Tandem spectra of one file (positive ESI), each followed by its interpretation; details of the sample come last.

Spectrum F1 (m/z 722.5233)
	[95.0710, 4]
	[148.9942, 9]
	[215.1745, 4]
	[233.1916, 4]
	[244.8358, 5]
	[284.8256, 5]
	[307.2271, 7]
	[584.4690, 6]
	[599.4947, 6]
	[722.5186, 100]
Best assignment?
Probably HexCer 33:2;O3, C39H73NO9, as [M+Na]+. This ion alone may not settle the call. Eluted at 13.6 min.
Assigned peaks: 307.2271 = C19H31O3+ | 599.4947 = C38H65NO4+• | 722.5186 = precursor

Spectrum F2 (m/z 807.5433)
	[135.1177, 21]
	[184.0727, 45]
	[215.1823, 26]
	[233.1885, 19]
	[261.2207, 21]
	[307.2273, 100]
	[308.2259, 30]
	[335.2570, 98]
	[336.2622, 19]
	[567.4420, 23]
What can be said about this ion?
Low-mass fragments fit 135.1177 C10H15+. Eluted at 13.8 min.

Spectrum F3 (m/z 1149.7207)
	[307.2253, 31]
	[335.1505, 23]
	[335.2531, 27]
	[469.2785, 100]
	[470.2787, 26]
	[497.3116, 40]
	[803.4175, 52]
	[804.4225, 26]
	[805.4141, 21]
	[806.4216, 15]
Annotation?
Unassigned. Eluted at 13.8 min.

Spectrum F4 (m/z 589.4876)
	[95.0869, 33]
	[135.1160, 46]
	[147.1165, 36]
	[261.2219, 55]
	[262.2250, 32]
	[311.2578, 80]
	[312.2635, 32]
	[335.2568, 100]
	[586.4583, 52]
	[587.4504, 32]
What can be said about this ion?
Ion C37H65O5+, likely [M+H]+ of C37H64O5; structure open. Eluted at 13.9 min.

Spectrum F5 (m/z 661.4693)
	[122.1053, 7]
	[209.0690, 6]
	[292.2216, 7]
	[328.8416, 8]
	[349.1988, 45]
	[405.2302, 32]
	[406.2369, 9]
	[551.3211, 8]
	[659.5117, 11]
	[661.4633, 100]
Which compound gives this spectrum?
Tentative composition C37H66NaO8+. This scan alone may not settle the call. Eluted at 15.1 min.

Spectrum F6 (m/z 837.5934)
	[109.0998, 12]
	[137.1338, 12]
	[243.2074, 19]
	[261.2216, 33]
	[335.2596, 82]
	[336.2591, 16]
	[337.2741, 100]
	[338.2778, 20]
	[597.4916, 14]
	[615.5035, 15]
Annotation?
No confident match or formula. Eluted at 15.4 min.

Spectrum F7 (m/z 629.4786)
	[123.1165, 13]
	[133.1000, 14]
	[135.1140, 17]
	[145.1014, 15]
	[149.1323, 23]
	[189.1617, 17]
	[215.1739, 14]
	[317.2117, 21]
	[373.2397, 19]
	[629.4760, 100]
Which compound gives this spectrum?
Low-mass fragments fit 149.1323 C11H17+, 145.1014 C11H13+, 123.1165 C9H15+. Eluted at 15.5 min.

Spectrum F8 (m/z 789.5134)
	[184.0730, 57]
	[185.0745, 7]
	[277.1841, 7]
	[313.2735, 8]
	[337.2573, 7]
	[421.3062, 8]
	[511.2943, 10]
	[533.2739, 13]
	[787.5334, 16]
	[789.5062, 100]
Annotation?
No confident match or formula. Eluted at 15.6 min.

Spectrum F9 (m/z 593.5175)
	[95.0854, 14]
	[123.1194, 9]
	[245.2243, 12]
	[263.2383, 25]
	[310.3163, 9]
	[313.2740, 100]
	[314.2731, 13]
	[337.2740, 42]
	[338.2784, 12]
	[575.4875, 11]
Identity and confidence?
Ranked ion formulas (unconfirmed): C37H69O5+ 0.59. If right, neutral C37H68O5, [M+H]+. Under C37H69O5+: assigned ions: 337.2740 C21H37O3+, 313.2740 C19H37O3+, 263.2383 C18H31O+, 95.0854 C7H11+. Eluted at 16.6 min.

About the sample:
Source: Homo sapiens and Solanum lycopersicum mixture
Acquired on: maXis
Extract: 70/30 methanol/water, SPE Oasis HLB
Serum percent: 25
Material: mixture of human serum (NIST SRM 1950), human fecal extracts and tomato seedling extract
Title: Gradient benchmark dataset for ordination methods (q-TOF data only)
